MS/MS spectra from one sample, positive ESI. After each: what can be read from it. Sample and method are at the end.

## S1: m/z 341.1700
341.1707 : 1000 "C16H25N2O6+ precursor", 84.0810 : 750 "C5H10N+", 110.0713 : 595, 70.0655 : 491 "C4H8N+", 148.1129 : 362 "C10H14N+"
293.1501 : 351 "C15H21N2O4+ loss of CH4O2", 150.0916 : 240 "C9H12NO+", 156.0771 : 233, 86.0965 : 219 "C5H12N+", 116.0706 : 209 "C5H10NO2+"
129.1024 : 190 "C6H13N2O+", 72.0812 : 181 "C4H10N+", 130.0863 : 105 "C6H12NO2+", 84.0447 : 101 "C4H6NO+", 120.0809 : 100 "C8H10N+"
111.0552 : 84 "C5H7N2O+", 211.1074 : 79 "C10H15N2O3+", 323.1609 : 79 "C16H23N2O5+ loss of H2O"
What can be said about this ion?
Tentative composition C16H25N2O6+. Estimated probability 0.66. It comes off at 0.6 min.
Structure candidates for C16H24N2O6 [M+H]+, most likely first: 0.26 Miridesap, O=C(O)C1CCCN1C(=O)CCCCC(=O)N1CCCC1C(=O)O; 0.74 none of these

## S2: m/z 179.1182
179.1176 : 1000 "C10H15N2O+ precursor", 152.0708 : 827, 137.0707 : 263 "C7H9N2O+ loss of C3H6", 137.0594 : 190, 132.0808 : 170 "C9H10N+ loss of CH5NO"
84.0811 : 135 "C5H10N+ loss of C5H5NO", 124.0758 : 131 "C7H10NO+ loss of C3H5N", 119.0493 : 112 "C8H7O+ loss of C2H8N2", 82.0653 : 108 "C5H8N+ loss of C5H7NO", 110.0601 : 100 "C6H8NO+ loss of C4H7N"
133.0646 : 99 "C9H9O+ loss of CH6N2", 137.1072 : 96 "C8H13N2+ loss of C2H2O", 161.1069 : 89 "C10H13N2+ loss of H2O", 134.0962 : 78 "C9H12N+ loss of CH3NO", 80.0495 : 70 "C5H6N+ loss of C5H9NO"
123.0551 : 65 "C6H7N2O+ loss of C4H8", 91.0541 : 64 "C7H7+ loss of C3H8N2O", 123.0914 : 56 "C7H11N2+ loss of C3H4O"
What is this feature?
Tentative composition C10H15N2O+. Estimated probability 0.55. It comes off at 0.6 min.

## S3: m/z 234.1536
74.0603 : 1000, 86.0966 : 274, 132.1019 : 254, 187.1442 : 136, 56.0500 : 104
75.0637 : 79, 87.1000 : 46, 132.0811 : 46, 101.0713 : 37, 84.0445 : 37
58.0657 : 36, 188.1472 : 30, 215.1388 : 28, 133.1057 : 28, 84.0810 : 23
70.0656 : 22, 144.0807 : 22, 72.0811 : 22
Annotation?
Likely formula C10H20N2O4 ([M+H]+, ion C10H21N2O4+). Likely class: Carboxylic acids and derivatives. What was isolated is the M+1 isotope of that ion. Estimated probability 0.88. It comes off at 0.6 min.

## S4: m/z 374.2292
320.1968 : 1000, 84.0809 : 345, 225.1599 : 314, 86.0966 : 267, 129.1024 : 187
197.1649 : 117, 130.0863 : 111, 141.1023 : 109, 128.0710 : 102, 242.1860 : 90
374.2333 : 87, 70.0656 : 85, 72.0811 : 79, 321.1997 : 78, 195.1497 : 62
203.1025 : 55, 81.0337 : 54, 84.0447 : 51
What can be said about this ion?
Precursor loses 3 H2O to 320.1968. Low-mass fragments fit 141.1023 C7H13N2O+, 130.0863 C6H12NO2+, 129.1024 C6H13N2O+, 128.0710 C6H10NO2+, 86.0966 C5H12N+, 84.0809 C5H10N+, 84.0447 C4H6NO+, 81.0337 C5H5O+, 72.0811 C4H10N+, 70.0656 C4H8N+. Commonly read as 86.0966 (leucine or isoleucine immonium), 84.0809 (lysine or pipecolate immonium), though other structures fit. Formula candidates: C17H32N3O6+ (score 0.12, explains 96%). It comes off at 0.6 min.

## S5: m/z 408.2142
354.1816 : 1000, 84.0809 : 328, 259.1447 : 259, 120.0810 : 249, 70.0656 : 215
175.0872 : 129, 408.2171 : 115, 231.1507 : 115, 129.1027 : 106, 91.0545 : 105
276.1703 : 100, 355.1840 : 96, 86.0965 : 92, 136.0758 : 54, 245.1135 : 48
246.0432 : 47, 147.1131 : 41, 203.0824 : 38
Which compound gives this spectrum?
Precursor loses 3 H2O to 354.1816. Low-mass fragments fit 136.0758 C8H10NO+, 129.1027 C6H13N2O+, 120.0810 C8H10N+, 91.0545 C7H7+, 86.0965 C5H12N+, 84.0809 C5H10N+, 70.0656 C4H8N+. Commonly read as 120.0810 (phenylalanine immonium), 84.0809 (lysine or pipecolate immonium), 70.0656 (proline immonium), though other structures fit. Formula candidates: C21H26N7O2+ (score 0.14, explains 91%). It comes off at 0.7 min.

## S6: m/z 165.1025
165.1024 : 1000 "C9H13N2O+ precursor", 136.0996 : 314 "C8H12N2+•", 120.0809 : 257 "C8H10N+ loss of CH3NO", 148.1121 : 66, 142.9669 : 52
137.1071 : 35 "C8H13N2+ loss of CO", 123.0441 : 24, 138.0915 : 19 "C8H12NO+ loss of HCN", 108.0445 : 12, 119.0492 : 10
84.0810 : 10, 103.0542 : 10, 147.0917 : 9, 91.0543 : 9, 147.0444 : 8
80.0496 : 8, 137.0961 : 8, 119.0853 : 7
What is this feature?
Likely formula C9H12N2O ([M+H]+, ion C9H13N2O+). Estimated probability 0.72. It comes off at 0.7 min.

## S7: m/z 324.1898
102.0914 : 1000 "C5H12NO+", 324.1896 : 792 "C14H27N3NaO4+ precursor", 84.0809 : 284 "C5H10N+", 96.0444 : 180 "C5H6NO+", 60.0561 : 179
112.0367 : 166 "C3H7NNaO2+", 253.1524 : 148 "C11H22N2NaO3+ loss of C3H5NO", 86.0965 : 123 "C5H12N+", 70.0655 : 74 "C4H8N+", 103.0949 : 65
165.0661 : 60 "C8H9N2O2+", 206.0838 : 58, 72.0810 : 55 "C4H10N+", 129.1019 : 53 "C6H13N2O+", 120.0808 : 51 "C8H10N+"
110.0715 : 43 "C5H8N3+", 164.0689 : 43 "C7H11NNaO2+", 130.0862 : 42 "C6H12NO2+"
Best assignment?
Likely formula C14H27N3O4 ([M+Na]+, ion C14H27N3NaO4+). Estimated probability 0.71. It comes off at 0.7 min.

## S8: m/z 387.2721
118.0863 : 1000 "C5H12NO2+", 387.2719 : 685 "C17H35N6O4+ precursor", 270.1919 : 565 "C12H24N5O2+", 70.0655 : 450 "C4H8N+", 86.0966 : 298 "C5H12N+"
84.0814 : 183 "C5H10N+", 72.0813 : 183 "C4H10N+", 211.1559 : 171 "C10H19N4O+", 274.1893 : 136, 157.1091 : 124 "C6H13N4O+"
129.1026 : 73 "C6H13N2O+", 112.0871 : 64 "C5H10N3+", 370.2462 : 57 "C17H32N5O4+ loss of NH3", 84.0449 : 48 "C4H6NO+", 60.0564 : 47
228.1822 : 45 "C10H22N5O+", 110.0716 : 44 "C5H8N3+", 215.1405 : 42
Annotation?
Likely formula C17H34N6O4 ([M+H]+, ion C17H35N6O4+). Estimated probability 0.83. It comes off at 0.7 min.

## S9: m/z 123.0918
81.0450 : 1000 "C4H5N2+ loss of C3H6", 95.0492 : 646, 123.0917 : 475 "C7H11N2+ precursor", 100.0245 : 300, 67.0547 : 278 "C5H7+ loss of C2H4N2"
81.0701 : 216 "C6H9+ loss of CH2N2", 96.0445 : 215, 80.0497 : 208 "C5H6N+ loss of C2H5N", 97.0078 : 202, 105.0701 : 190
96.0808 : 187 "C6H10N+ loss of HCN", 95.0605 : 158 "C5H7N2+ loss of C2H4", 79.0544 : 130 "C6H7+ loss of CH4N2", 95.0855 : 111, 68.0498 : 98 "C4H6N+ loss of C3H5N"
82.0482 : 63, 107.0730 : 56, 54.0344 : 52 "C3H4N+ loss of C4H7N"
Best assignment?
Tentative composition C7H11N2+. Estimated probability 0.54. It comes off at 0.7 min.

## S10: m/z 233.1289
215.1182 : 1000 "C13H15N2O+ loss of H2O", 233.1289 : 524 "C13H17N2O2+ precursor", 74.0603 : 462 "C3H8NO+", 86.0966 : 426 "C5H12N+", 87.0999 : 183
186.1148 : 112 "C12H14N2+•", 132.1022 : 112, 187.1241 : 73, 172.1339 : 68, 174.0919 : 68 "C11H12NO+ loss of C2H5NO"
187.1447 : 59, 72.0811 : 47 "C4H10N+", 91.0545 : 45 "C7H7+", 216.1219 : 44, 56.0500 : 44 "C3H6N+"
84.0811 : 41 "C5H10N+", 80.0499 : 36, 214.1437 : 22
Annotation?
Tentative composition C13H17N2O2+. This scan alone may not settle the call. Estimated probability 0.74. It comes off at 0.7 min.

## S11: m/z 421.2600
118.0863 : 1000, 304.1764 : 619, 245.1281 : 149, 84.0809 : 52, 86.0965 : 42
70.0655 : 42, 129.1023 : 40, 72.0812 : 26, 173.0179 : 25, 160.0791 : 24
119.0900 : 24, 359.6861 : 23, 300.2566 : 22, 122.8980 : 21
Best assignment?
Low-mass fragments fit 118.0863 C5H12NO2+, 84.0809 C5H10N+. It comes off at 0.8 min.

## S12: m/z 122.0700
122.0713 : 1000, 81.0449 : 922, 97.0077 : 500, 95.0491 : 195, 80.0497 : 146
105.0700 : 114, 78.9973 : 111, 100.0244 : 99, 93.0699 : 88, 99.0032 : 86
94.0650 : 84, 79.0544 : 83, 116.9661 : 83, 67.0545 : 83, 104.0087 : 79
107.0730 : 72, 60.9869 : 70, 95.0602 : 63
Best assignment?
Low-mass fragments fit 95.0602 C5H7N2+, 94.0650 C6H8N+, 81.0449 C4H5N2+, 80.0497 C5H6N+, 79.0544 C6H7+, 67.0545 C5H7+. It comes off at 0.8 min.

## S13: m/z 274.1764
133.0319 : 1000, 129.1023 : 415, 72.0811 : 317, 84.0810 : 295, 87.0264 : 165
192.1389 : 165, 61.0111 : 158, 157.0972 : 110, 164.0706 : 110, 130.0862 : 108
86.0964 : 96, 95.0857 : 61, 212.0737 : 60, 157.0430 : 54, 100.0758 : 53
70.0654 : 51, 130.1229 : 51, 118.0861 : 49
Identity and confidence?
Tentative composition C12H24N3O4+. This scan alone may not settle the call. It comes off at 0.8 min.

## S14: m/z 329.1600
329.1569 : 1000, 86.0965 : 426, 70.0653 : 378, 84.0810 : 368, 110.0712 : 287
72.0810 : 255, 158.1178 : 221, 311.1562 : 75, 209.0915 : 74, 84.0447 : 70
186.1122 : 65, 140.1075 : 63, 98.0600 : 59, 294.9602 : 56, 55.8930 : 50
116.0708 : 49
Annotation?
Formula candidates: C17H21N4O3+ (score 0.57, explains 87%). Top candidate: [M+H]+ of C17H20N4O3. Under C17H21N4O3+: peaks explained: 209.0915 C10H13N2O3+, 186.1122 C9H16NO3+, 158.1178 C8H16NO2+, 140.1075 C8H14NO+, 116.0708 C5H10NO2+, 110.0712 C5H8N3+, 98.0600 C5H8NO+, 86.0965 C5H12N+, 84.0810 C5H10N+, 84.0447 C4H6NO+, 72.0810 C4H10N+, 70.0653 C4H8N+. It comes off at 0.8 min.

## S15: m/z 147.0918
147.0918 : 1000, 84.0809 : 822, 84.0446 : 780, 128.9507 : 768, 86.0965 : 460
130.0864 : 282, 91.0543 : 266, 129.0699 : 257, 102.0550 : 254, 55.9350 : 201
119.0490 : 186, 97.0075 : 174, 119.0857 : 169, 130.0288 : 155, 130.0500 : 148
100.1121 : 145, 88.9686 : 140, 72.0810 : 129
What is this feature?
Tentative composition C9H11N2+. Another ion of the same compound would help confirm this. Much of the strong signal is not assigned to this ion. It comes off at 0.8 min.

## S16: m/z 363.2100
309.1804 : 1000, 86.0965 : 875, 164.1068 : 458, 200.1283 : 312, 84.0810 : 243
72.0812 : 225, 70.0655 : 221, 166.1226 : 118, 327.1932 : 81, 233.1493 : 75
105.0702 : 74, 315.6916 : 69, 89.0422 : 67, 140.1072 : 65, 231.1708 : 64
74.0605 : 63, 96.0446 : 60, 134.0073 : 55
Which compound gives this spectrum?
Low-mass fragments fit 166.1226 C10H16NO+, 140.1072 C8H14NO+, 105.0702 C8H9+, 96.0446 C5H6NO+, 86.0965 C5H12N+, 84.0810 C5H10N+, 74.0605 C3H8NO+, 72.0812 C4H10N+, 70.0655 C4H8N+. Commonly read as 86.0965 (leucine or isoleucine immonium), 84.0810 (lysine or pipecolate immonium), 70.0655 (proline immonium), though other structures fit. It comes off at 0.8 min.

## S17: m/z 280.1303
120.0808 : 1000 "C8H10N+", 234.1125 : 693, 180.1019 : 645 "C10H14NO2+", 200.0702 : 480 "C12H10NO2+ loss of CH8N2O2", 84.0808 : 451 "C5H10N+"
136.0617 : 404, 175.0873 : 374 "C10H11N2O+", 101.0597 : 333 "C5H9O2+", 177.1021 : 302 "C10H13N2O+", 70.0655 : 290 "C4H8N+"
162.0414 : 258, 262.1080 : 232, 166.0864 : 225 "C9H12NO2+", 136.0755 : 219 "C8H10NO+", 87.0553 : 215 "C3H7N2O+"
246.0755 : 213, 132.0808 : 212 "C9H10N+", 91.0543 : 124 "C7H7+"
Identity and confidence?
[M+H]+ of C13H17N3O4; a weak lead is asparaginyl-phenylalanine, NC(=O)CC(N)C(=O)NC(Cc1ccccc1)C(=O)O or something close to it. Likely class: Carboxylic acids and derivatives. Estimated probability 0.60. It comes off at 0.8 min.
Structure candidates for C13H17N3O4 [M+H]+, most likely first: 0.60 asparaginyl-phenylalanine, NC(=O)CC(N)C(=O)NC(Cc1ccccc1)C(=O)O; 0.40 none of these

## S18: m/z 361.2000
86.0965 : 1000 "C5H12N+", 361.1978 : 666 "C17H25N6O3+ precursor", 185.1650 : 422 "C10H21N2O+", 72.0811 : 372 "C4H10N+", 200.1279 : 345 "C10H18NO3+"
70.0654 : 300 "C4H8N+", 307.1644 : 255 "C14H21N5O3+•", 84.0809 : 235 "C5H10N+", 129.1023 : 178 "C6H13N2O+", 175.1190 : 178 "C6H15N4O2+"
325.1775 : 177 "C17H21N6O+ loss of 2 H2O", 74.0604 : 87 "C3H8NO+", 130.0863 : 87 "C6H12NO2+", 132.1021 : 81 "C6H14NO2+", 116.0707 : 67 "C5H10NO2+"
344.1696 : 66, 84.0447 : 65 "C4H6NO+", 213.1602 : 63 "C11H21N2O2+"
Best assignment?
Tentative composition C17H25N6O3+. Another ion of the same compound would help confirm this. Estimated probability 0.51. It comes off at 0.8 min.

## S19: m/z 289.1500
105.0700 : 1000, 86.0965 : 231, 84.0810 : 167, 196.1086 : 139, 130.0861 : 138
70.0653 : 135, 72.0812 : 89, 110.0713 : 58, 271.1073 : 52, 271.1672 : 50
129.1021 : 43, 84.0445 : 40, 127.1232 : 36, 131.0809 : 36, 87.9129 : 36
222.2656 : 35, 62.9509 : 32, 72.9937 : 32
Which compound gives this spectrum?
Formula candidates: C11H21N4O5+ (score 0.55, explains 79%). Top candidate: [M+H]+ of C11H20N4O5. Under C11H21N4O5+: fragments: 196.1086 C9H14N3O2+, 130.0861 C6H12NO2+, 129.1021 C6H13N2O+, 110.0713 C5H8N3+, 105.0700 C8H9+, 86.0965 C5H12N+, 84.0810 C5H10N+, 72.0812 C4H10N+, 70.0653 C4H8N+. It comes off at 0.8 min.

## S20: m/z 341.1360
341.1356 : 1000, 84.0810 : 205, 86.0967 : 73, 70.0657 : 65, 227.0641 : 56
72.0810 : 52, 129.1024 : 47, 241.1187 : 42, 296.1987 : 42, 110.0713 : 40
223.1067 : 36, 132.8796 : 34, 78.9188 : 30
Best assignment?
Low-mass fragments fit 129.1024 C6H13N2O+, 110.0713 C5H8N3+, 86.0967 C5H12N+, 84.0810 C5H10N+, 72.0810 C4H10N+, 70.0657 C4H8N+. Commonly read as 110.0713 (histidine immonium), 86.0967 (leucine or isoleucine immonium), 84.0810 (lysine or pipecolate immonium), though other structures fit. It comes off at 0.8 min.

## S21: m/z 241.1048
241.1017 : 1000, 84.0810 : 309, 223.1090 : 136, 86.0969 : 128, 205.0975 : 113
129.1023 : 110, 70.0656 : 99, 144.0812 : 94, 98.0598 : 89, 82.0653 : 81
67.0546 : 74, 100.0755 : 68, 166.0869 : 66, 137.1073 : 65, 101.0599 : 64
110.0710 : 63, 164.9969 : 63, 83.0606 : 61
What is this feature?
Low-mass fragments fit 166.0869 C9H12NO2+, 144.0812 C10H10N+, 137.1073 C8H13N2+, 129.1023 C6H13N2O+, 110.0710 C5H8N3+, 101.0599 C5H9O2+, 100.0755 C5H10NO+, 86.0969 C5H12N+, 84.0810 C5H10N+, 83.0606 C4H7N2+, 82.0653 C5H8N+, 70.0656 C4H8N+, 67.0546 C5H7+. Commonly read as 110.0710 (histidine immonium), 86.0969 (leucine or isoleucine immonium), 84.0810 (lysine or pipecolate immonium), though other structures fit. It comes off at 0.8 min.

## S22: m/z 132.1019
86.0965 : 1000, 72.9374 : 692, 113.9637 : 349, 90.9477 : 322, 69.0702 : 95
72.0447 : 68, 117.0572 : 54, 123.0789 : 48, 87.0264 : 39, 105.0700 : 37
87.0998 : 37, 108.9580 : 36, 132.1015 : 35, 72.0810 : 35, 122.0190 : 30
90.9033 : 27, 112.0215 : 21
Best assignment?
Likely formula C6H13NO2 ([M+H]+, ion C6H14NO2+). It comes off at 0.9 min.

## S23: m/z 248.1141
248.1138 : 1000 "C11H14N5O2+ precursor", 86.0966 : 266, 230.1032 : 234 "C11H12N5O+ loss of H2O", 84.0809 : 93 "C5H10N+", 120.0808 : 92 "C8H10N+"
134.0814 : 82, 201.1036 : 67, 70.0655 : 52 "C4H8N+", 72.0810 : 47 "C4H10N+", 215.0820 : 41
192.9094 : 33, 160.0766 : 31, 158.0599 : 30, 180.0650 : 28 "C7H8N4O2+•", 231.0754 : 24
88.0759 : 22 "C4H10NO+", 172.8105 : 21, 68.0497 : 21 "C4H6N+"
What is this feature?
Likely formula C11H13N5O2 ([M+H]+, ion C11H14N5O2+). This scan alone may not settle the call. Estimated probability 0.73. It comes off at 0.9 min.
Structure candidates for C11H15N5O3 [M+H-H2O]+, most likely first: 0.10 Galidesivir, N=c1[nH]cnc2c(C3NC(CO)C(O)C3O)c[nH]c12; 0.90 none of these

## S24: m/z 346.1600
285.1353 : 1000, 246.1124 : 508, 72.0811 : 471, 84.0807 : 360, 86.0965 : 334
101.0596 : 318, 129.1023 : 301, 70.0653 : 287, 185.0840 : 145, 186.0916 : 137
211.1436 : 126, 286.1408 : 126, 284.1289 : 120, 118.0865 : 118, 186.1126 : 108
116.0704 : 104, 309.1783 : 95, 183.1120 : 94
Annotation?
Low-mass fragments fit 129.1023 C6H13N2O+, 118.0865 C5H12NO2+, 116.0704 C5H10NO2+, 101.0596 C5H9O2+, 86.0965 C5H12N+, 84.0807 C5H10N+, 72.0811 C4H10N+, 70.0653 C4H8N+. Commonly read as 86.0965 (leucine or isoleucine immonium), 84.0807 (lysine or pipecolate immonium), 70.0653 (proline immonium), though other structures fit. It comes off at 0.9 min.

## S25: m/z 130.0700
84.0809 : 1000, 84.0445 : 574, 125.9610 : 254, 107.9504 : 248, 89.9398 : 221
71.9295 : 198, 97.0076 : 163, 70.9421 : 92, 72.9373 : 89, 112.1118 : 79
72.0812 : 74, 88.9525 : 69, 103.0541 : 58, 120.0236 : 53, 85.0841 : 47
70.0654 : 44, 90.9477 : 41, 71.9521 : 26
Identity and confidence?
Low-mass fragments fit 84.0809 C5H10N+, 72.0812 C4H10N+. Commonly read as 84.0809 (lysine or pipecolate immonium), though other structures fit. It comes off at 0.9 min.

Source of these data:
Sample origin: Mus musculus
Instrument: Q Exactive
Study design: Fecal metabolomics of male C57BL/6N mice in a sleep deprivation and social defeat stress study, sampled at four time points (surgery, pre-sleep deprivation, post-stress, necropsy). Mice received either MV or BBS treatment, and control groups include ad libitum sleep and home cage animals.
Time: necropsy
Treatment: MV
Extract: methanol-water (1:1)
Strain: C57BL/6N
Method: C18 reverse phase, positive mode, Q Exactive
Material: stool
Sleep: sleep deprivation
Latitude and longitude as deposited: 42.06 N, 87.67 W
Project: ONR Primary - Stool
Repository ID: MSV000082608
